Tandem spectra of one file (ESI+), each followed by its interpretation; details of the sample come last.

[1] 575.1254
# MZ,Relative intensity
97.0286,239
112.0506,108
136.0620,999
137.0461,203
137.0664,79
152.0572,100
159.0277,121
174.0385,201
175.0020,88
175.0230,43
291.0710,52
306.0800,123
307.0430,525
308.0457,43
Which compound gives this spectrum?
Fragments with one fitting formula: 137.0461 C5H5N4O+, 136.0620 C5H6N5+, 112.0506 C4H6N3O+, 97.0286 C5H5O2+. RT = 22 s

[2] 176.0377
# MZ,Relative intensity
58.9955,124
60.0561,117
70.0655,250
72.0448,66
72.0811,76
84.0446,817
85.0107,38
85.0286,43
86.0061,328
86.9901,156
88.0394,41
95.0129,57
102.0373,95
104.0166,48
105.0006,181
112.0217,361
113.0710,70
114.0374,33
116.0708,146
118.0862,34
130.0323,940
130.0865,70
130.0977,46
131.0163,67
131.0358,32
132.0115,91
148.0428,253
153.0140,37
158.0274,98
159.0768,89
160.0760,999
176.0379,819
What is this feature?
The ion is C6H10NO3S+. Estimated probability 0.93. RT = 22 s.
Peak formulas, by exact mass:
176.0379: C6H10NO3S+ precursor
158.0274: C6H8NO2S+ (H2O lost)
148.0428: C5H10NO2S+ (CO lost)
132.0115: C4H6NO2S+ (C2H4O lost)
131.0163: C5H7O2S+ (CH3NO lost)
130.0323: C5H8NOS+ (CH2O2 lost)
116.0708: C5H10NO2+ (COS lost)
112.0217: C5H6NS+ (CH2O2 + H2O lost)
105.0006: C3H5O2S+ (C3H5NO lost)
104.0166: C3H6NOS+ (C3H4O2 lost)
102.0373: C4H8NS+ (C2H2O3 lost)
95.0129: C5H3O2+ (CH7NOS lost)
88.0394: C3H6NO2+ (C3H4OS lost)
86.9901: C3H3OS+ (C3H7NO2 lost)
86.0061: C3H4NS+ (C3H6O3 lost)
85.0286: C4H5O2+ (C2H5NOS lost)
84.0446: C4H6NO+ (C2H4O2S lost)
72.0811: C4H10N+ (C2O3S lost)
72.0448: C3H6NO+ (C3H4O2S lost)
70.0655: C4H8N+ (C2H2O3S lost)
58.9955: C2H3S+ (C4H7NO3 lost)

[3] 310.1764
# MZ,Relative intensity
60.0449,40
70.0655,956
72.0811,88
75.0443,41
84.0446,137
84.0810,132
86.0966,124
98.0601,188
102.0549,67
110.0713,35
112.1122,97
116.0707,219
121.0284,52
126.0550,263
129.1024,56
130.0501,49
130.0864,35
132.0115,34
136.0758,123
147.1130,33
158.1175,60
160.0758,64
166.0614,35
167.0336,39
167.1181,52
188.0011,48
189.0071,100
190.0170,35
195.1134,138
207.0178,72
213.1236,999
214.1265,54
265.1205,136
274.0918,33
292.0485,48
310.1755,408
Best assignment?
[M+H]+ of C15H23N3O4; a weak lead is Pro-Pro-Pro, O=C(O)C1CCCN1C(=O)C1CCCN1C(=O)C1CCCN1 or something close to it. Estimated probability 0.69. RT = 25 s.
Ranked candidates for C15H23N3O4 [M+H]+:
Pro-Pro-Pro, O=C(O)C1CCCN1C(=O)C1CCCN1C(=O)C1CCCN1 0.69
other 0.31
Peak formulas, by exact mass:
310.1755: C15H24N3O4+ precursor
213.1236: C10H17N2O3+ (C5H7NO lost)
195.1134: C10H15N2O2+ (C5H9NO2 lost)
167.1181: C9H15N2O+ (C6H9NO3 lost)
160.0758: C10H10NO+ (C5H14N2O3 lost)
158.1175: C8H16NO2+ (C7H8N2O2 lost)
136.0758: C8H10NO+ (C7H14N2O3 lost)
130.0501: C5H8NO3+ (C10H16N2O lost)
129.1024: C6H13N2O+ (C9H11NO3 lost)
126.0550: C6H8NO2+ (C9H16N2O2 lost)
121.0284: C7H5O2+ (C8H19N3O2 lost)
116.0707: C5H10NO2+ (C10H14N2O2 lost)
112.1122: C7H14N+ (C8H10N2O4 lost)
102.0549: C4H8NO2+
98.0601: C5H8NO+
86.0966: C5H12N+
84.0810: C5H10N+
84.0446: C4H6NO+
75.0443: C3H7O2+
72.0811: C4H10N+
70.0655: C4H8N+
60.0449: C2H6NO+

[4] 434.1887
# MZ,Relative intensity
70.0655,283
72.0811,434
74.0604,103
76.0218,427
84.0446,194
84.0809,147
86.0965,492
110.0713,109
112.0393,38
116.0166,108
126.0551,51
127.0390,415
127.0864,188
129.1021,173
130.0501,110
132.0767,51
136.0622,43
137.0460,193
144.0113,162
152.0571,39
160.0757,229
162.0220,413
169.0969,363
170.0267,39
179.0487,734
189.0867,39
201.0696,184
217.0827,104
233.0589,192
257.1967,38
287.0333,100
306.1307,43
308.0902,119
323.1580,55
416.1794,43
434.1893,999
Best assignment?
Ion C17H32N5O4S2+, likely [M+H]+ of C17H31N5O4S2; structure open. This scan alone may not settle the call. Estimated probability 0.80. RT = 26 s.
Peak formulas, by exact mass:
434.1893: C17H32N5O4S2+ precursor
416.1794: C17H30N5O3S2+ (H2O lost)
323.1580: C12H27N4O2S2+ (C5H5NO2 lost)
306.1307: C12H24N3O2S2+ (C5H8N2O2 lost)
257.1967: C12H25N4O2+ (C5H7NO2S2 lost)
233.0589: C8H13N2O4S+
217.0827: C9H17N2S2+
189.0867: C7H13N2O4+
170.0267: C7H8NO2S+
169.0969: C8H13N2O2+
162.0220: C5H8NO3S+
160.0757: C10H10NO+
144.0113: C5H6NO2S+
136.0622: C5H6N5+
132.0767: C4H10N3O2+
130.0501: C5H8NO3+
129.1021: C6H13N2O+
127.0864: C6H11N2O+
127.0390: C6H7O3+
126.0551: C6H8NO2+
116.0166: C4H6NOS+
112.0393: C5H6NO2+
110.0713: C5H8N3+
86.0965: C5H12N+
84.0809: C5H10N+
84.0446: C4H6NO+
76.0218: C2H6NS+
74.0604: C3H8NO+
72.0811: C4H10N+
70.0655: C4H8N+

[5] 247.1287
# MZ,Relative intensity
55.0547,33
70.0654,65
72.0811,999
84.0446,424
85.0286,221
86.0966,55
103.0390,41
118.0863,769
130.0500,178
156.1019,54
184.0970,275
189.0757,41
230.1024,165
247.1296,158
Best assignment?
Tentatively gamma-glutamylvaline, CC(C)C(NC(=O)CCC(N)C(=O)O)C(=O)O (C10H18N2O5, [M+H]+). Estimated probability 0.70. RT = 26 s.
Ranked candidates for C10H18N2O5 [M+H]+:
gamma-glutamylvaline, CC(C)C(NC(=O)CCC(N)C(=O)O)C(=O)O 0.70
2-amino-5-[[(1S)-1-carboxybutyl]amino]-5-oxopentanoic acid, CCCC(NC(=O)CCC(N)C(=O)O)C(=O)O 0.04
other 0.26
Peak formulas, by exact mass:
247.1296: C10H19N2O5+ precursor
230.1024: C10H16NO5+ (NH3 lost)
189.0757: C8H13O5+ (C2H6N2 lost)
184.0970: C9H14NO3+ (CH5NO2 lost)
156.1019: C8H14NO2+ (C2H5NO3 lost)
130.0500: C5H8NO3+ (C5H11NO2 lost)
118.0863: C5H12NO2+ (C5H7NO3 lost)
103.0390: C4H7O3+ (C6H12N2O2 lost)
86.0966: C5H12N+ (C5H7NO5 lost)
85.0286: C4H5O2+ (C6H14N2O3 lost)
84.0446: C4H6NO+ (C6H13NO4 lost)
72.0811: C4H10N+ (C6H9NO5 lost)
70.0654: C4H8N+ (C6H11NO5 lost)

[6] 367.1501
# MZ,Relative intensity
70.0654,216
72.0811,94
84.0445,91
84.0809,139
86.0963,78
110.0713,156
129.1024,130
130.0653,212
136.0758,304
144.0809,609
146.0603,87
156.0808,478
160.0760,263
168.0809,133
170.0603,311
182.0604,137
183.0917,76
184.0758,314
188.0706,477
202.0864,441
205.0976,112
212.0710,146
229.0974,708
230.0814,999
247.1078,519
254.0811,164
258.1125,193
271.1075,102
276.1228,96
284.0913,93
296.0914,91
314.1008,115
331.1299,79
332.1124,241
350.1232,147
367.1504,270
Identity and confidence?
Losses from the precursor: NH3 to 350.1232, H2O + NH3 to 332.1124, C6H10O5 to 205.0976. Candidate ion formulas, none certain: C17H23N2O7+ (score 0.92, explains 93%). If right, neutral C17H22N2O7, [M+H]+. Assuming C17H23N2O7+: fragment formulas: 350.1232 C17H20NO7+, 332.1124 C17H18NO6+, 331.1299 C17H19N2O5+, 296.0914 C17H14NO4+, 284.0913 C16H14NO4+, 276.1228 C15H18NO4+, 271.1075 C15H15N2O3+, 258.1125 C15H16NO3+, 254.0811 C15H12NO3+, 247.1078 C13H15N2O3+, 230.0814 C13H12NO3+, 229.0974 C13H13N2O2+, 205.0976 C11H13N2O2+, 202.0864 C12H12NO2+, 188.0706 C11H10NO2+, 184.0758 C12H10NO+, 183.0917 C12H11N2+, 182.0604 C12H8NO+, 170.0603 C11H8NO+, 168.0809 C12H10N+, 160.0760 C10H10NO+, 156.0808 C11H10N+, 146.0603 C9H8NO+, 144.0809 C10H10N+, 136.0758 C8H10NO+, 130.0653 C9H8N+, 129.1024 C6H13N2O+, 86.0963 C5H12N+, 84.0809 C5H10N+, 84.0445 C4H6NO+, 72.0811 C4H10N+, 70.0654 C4H8N+. RT = 27 s

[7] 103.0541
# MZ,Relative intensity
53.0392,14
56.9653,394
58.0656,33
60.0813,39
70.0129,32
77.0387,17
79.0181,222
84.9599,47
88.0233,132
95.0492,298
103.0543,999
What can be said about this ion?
The ion is C8H7+. Possibly formed in the source. Some main peaks are unassigned, so the spectrum may be mixed. RT = 29 s

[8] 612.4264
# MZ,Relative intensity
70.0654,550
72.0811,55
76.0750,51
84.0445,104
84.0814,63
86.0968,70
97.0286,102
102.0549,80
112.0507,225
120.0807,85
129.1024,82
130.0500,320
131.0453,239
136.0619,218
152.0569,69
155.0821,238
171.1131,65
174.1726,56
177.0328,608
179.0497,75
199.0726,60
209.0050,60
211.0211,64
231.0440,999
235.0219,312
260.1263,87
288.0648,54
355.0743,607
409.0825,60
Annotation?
Fragments with one fitting formula: 171.1131 C8H15N2O2+, 155.0821 C7H11N2O2+, 136.0619 C5H6N5+, 130.0500 C5H8NO3+, 129.1024 C6H13N2O+, 120.0807 C8H10N+, 112.0507 C4H6N3O+, 102.0549 C4H8NO2+, 97.0286 C5H5O2+, 86.0968 C5H12N+, 84.0814 C5H10N+, 84.0445 C4H6NO+, 72.0811 C4H10N+, 70.0654 C4H8N+. RT = 29 s

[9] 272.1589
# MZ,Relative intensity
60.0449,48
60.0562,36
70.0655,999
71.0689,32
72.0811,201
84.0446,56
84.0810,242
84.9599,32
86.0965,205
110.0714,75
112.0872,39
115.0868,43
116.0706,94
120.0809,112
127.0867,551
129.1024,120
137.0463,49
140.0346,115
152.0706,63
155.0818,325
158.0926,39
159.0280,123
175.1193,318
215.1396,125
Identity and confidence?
Fragments with one fitting formula: 155.0818 C7H11N2O2+, 152.0706 C8H10NO2+, 140.0346 C6H6NO3+, 129.1024 C6H13N2O+, 127.0867 C6H11N2O+, 120.0809 C8H10N+, 116.0706 C5H10NO2+, 110.0714 C5H8N3+, 86.0965 C5H12N+, 84.0810 C5H10N+, 84.0446 C4H6NO+, 72.0811 C4H10N+, 70.0655 C4H8N+. RT = 29 s

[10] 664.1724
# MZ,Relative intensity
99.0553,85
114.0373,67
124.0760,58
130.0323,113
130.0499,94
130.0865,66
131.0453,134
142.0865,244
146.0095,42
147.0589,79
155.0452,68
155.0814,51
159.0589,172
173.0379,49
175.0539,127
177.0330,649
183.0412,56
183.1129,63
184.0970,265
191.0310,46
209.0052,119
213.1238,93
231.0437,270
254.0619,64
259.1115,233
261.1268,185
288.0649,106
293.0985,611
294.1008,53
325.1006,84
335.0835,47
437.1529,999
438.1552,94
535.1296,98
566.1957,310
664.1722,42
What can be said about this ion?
Losses from the precursor: H3PO4 to 566.1957. Fragments with one fitting formula: 155.0814 C7H11N2O2+, 155.0452 C6H7N2O3+, 142.0865 C7H12NO2+, 130.0865 C6H12NO2+, 130.0499 C5H8NO3+, 124.0760 C7H10NO+, 99.0553 C4H7N2O+. RT = 31 s

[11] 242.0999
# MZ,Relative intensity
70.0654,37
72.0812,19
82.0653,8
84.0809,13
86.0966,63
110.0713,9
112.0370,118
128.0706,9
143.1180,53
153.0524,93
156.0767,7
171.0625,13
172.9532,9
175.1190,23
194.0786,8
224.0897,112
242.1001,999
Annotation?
[M+Na]+ of C9H17NO5, probably pantothenic acid, CC(C)(CO)C(O)C(=O)NCCC(=O)O. Estimated probability 0.80. RT = 32 s.
Ranked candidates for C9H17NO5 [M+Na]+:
pantothenic acid, CC(C)(CO)C(O)C(=O)NCCC(=O)O 0.80
other 0.20
Peak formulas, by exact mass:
242.1001: C9H17NNaO5+ precursor
224.0897: C9H15NNaO4+ (H2O lost)
194.0786: C8H13NNaO3+ (CH4O2 lost)
171.0625: C6H12NaO4+ (C3H5NO lost)
153.0524: C6H10NaO3+ (C3H7NO2 lost)
128.0706: C6H10NO2+ (C3H7NaO3 lost)
112.0370: C3H7NNaO2+ (C6H10O3 lost)
86.0966: C5H12N+ (C4H5NaO5 lost)
84.0809: C5H10N+ (C4H7NaO5 lost)
82.0653: C5H8N+ (C4H9NaO5 lost)
72.0812: C4H10N+ (C5H7NaO5 lost)
70.0654: C4H8N+ (C5H9NaO5 lost)

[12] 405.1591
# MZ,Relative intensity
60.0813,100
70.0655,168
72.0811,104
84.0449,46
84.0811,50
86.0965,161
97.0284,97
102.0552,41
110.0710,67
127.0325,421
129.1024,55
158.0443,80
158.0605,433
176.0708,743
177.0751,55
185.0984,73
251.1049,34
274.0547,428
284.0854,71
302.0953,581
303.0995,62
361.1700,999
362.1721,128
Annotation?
Losses from the precursor: CO2 to 361.1700. Candidate ion formulas, none certain: C19H25N4O4S+ (score 0.51, explains 82%). If right, neutral C19H24N4O4S, [M+H]+. Assuming C19H25N4O4S+: fragments: 361.1700 C18H25N4O2S+, 302.0953 C15H16N3O2S+, 284.0854 C15H14N3OS+, 176.0708 C10H10NO2+, 158.0605 C10H8NO+, 158.0443 C6H8NO4+, 129.1024 C6H13N2O+, 127.0325 C5H7N2S+, 110.0710 C5H8N3+, 102.0552 C4H8NO2+, 97.0284 C5H5O2+, 86.0965 C5H12N+, 84.0811 C5H10N+, 84.0449 C4H6NO+, 72.0811 C4H10N+, 70.0655 C4H8N+, 60.0813 C3H10N+. RT = 32 s

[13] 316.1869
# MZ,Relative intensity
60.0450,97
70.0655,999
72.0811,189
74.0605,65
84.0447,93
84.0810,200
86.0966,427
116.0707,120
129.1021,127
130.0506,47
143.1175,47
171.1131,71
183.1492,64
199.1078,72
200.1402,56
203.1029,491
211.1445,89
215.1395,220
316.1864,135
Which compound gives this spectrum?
[M+H]+ of C14H25N3O5; a weak lead is Ile-Pro-Ser, CCC(C)C(N)C(=O)N1CCCC1C(=O)NC(CO)C(=O)O or something close to it. Estimated probability 0.51. RT = 32 s.
Peak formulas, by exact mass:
316.1864: C14H26N3O5+ precursor
215.1395: C10H19N2O3+ (C4H7NO2 lost)
211.1445: C11H19N2O2+ (C3H7NO3 lost)
203.1029: C8H15N2O4+ (C6H11NO lost)
200.1402: C9H18N3O2+ (C5H8O3 lost)
199.1078: C9H15N2O3+ (C5H11NO2 lost)
183.1492: C10H19N2O+ (C4H7NO4 lost)
171.1131: C8H15N2O2+ (C6H11NO3 lost)
143.1175: C7H15N2O+ (C7H11NO4 lost)
130.0506: C5H8NO3+ (C9H18N2O2 lost)
129.1021: C6H13N2O+ (C8H13NO4 lost)
116.0707: C5H10NO2+
86.0966: C5H12N+
84.0810: C5H10N+
84.0447: C4H6NO+
74.0605: C3H8NO+
72.0811: C4H10N+
70.0655: C4H8N+
60.0450: C2H6NO+

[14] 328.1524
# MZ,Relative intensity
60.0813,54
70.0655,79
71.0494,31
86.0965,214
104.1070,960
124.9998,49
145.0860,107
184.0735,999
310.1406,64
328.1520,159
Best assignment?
Tentatively the lipid LPC 4:0 (C12H26NO7P, [M+H]+). Estimated probability 0.62. RT = 33 s.
Peak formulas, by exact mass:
328.1520: C12H27NO7P+ precursor
310.1406: C12H25NO6P+ (H2O lost)
184.0735: C5H15NO4P+ (C7H12O3 lost)
145.0860: C7H13O3+ (C5H14NO4P lost)
124.9998: C2H6O4P+
104.1070: C5H14NO+
86.0965: C5H12N+
70.0655: C4H8N+
60.0813: C3H10N+

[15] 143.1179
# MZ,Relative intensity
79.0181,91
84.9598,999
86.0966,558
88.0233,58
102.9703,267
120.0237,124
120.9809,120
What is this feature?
The ion is C7H15N2O+. Possibly formed in the source. Some main peaks are unassigned, so the spectrum may be mixed. RT = 33 s

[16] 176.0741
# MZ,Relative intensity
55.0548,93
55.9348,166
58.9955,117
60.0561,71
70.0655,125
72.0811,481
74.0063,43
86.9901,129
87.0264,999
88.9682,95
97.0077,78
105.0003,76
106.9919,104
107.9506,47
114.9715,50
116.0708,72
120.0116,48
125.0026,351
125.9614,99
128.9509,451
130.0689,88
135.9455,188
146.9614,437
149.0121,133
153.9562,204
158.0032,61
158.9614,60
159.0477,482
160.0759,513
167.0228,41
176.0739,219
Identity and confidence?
Ion C7H14NO2S+, likely [M+H]+ of C7H13NO2S; structure open. RT = 35 s
